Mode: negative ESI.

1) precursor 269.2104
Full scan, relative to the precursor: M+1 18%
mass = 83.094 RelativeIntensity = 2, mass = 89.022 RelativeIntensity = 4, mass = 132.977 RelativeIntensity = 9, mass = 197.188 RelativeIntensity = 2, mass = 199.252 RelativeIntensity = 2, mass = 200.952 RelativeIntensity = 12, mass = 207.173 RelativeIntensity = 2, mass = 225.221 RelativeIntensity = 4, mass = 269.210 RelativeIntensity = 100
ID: Ion formula probably C16H29O3-. This scan alone may not settle the call. tR 283 s. CE 25.

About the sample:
Sample origin: Mus musculus
Acquired on: Thermo Q Exactive Plus Orbitrap
Sample: material: liver; method: negative mode, reversed phase C18; treatment: high-fat diet; genotype: wild type; time: 16 weeks; chromatography: Reversed phase; ACQUITY UPLC CSH C18 (100 x 2.1mm,1.7um)
Title: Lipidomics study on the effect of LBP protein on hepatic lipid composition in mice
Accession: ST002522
